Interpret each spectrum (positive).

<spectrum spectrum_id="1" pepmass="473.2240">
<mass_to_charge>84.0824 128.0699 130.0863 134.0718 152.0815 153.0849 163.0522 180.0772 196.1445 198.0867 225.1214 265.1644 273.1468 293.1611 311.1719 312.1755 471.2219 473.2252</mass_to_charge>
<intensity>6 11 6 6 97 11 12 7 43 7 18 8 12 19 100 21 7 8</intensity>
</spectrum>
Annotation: Precursor loses C6H10O5 to 311.1719, C6H12O6 to 293.1611. Small ions: 84.0824 C5H10N+. No confident formula. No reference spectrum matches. RT 28 s.

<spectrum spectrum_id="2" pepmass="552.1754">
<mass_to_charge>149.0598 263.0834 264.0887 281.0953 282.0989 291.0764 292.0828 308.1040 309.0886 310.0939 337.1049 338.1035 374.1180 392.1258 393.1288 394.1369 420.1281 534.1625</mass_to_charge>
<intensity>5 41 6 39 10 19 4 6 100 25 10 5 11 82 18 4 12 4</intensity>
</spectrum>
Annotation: Formula candidates: C25H30NO13+ (score 0.66, explains 97%); C31H26N3O7+ (score 0.10, explains 97%). If C25H30NO13+: fragments: 420.1281 C20H22NO9+, 338.1035 C19H16NO5+, 337.1049 C20H17O5+, 309.0886 C22H13O2+, 281.0953 C21H13O+, 263.0834 C21H11+, 149.0598 C9H9O2+. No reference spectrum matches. RT 236 s.

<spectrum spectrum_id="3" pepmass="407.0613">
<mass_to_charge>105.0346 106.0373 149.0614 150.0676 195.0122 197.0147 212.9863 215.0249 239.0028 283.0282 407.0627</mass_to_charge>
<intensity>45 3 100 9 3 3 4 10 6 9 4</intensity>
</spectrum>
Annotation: Formula candidates: C12H16N4O10P+ (score 0.24, explains 100%). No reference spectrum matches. RT 360 s.

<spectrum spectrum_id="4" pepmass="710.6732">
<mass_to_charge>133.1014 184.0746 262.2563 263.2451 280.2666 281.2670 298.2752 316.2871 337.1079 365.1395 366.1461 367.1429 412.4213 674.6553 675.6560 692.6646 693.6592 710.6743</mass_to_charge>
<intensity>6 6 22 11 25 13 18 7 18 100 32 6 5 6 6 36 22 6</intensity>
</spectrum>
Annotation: Ion formula C44H88NO5+; adduct and structure open. RT 532 s.

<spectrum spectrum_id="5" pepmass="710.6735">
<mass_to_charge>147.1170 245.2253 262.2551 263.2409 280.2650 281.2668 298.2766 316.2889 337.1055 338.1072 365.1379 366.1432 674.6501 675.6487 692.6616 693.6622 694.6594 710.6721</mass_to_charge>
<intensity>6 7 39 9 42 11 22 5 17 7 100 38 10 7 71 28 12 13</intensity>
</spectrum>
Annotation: Ion formula C44H88NO5+; adduct and structure open. Likely class: Sphingolipids. RT 563 s.
Peak formulas, by exact mass: m/z 147.1170 C11H15+; m/z 245.2253 C18H29+; m/z 262.2551 C18H32N+; m/z 280.2650 C18H34NO+; m/z 298.2766 C18H36NO2+; m/z 316.2889 C18H38NO3+; m/z 674.6501 C44H84NO3+ (loss of 2 H2O); m/z 692.6616 C44H86NO4+ (loss of H2O); m/z 710.6721 C44H88NO5+ (precursor)

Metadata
Organism or sample type: Homo sapiens
Acquired on: maXis
Preparation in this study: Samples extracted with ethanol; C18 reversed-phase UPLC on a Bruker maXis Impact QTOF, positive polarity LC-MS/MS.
Clinical group: healthy late preterm infant
Material: feces
Method: C18 RP-UPLC maXis Impact positive mode
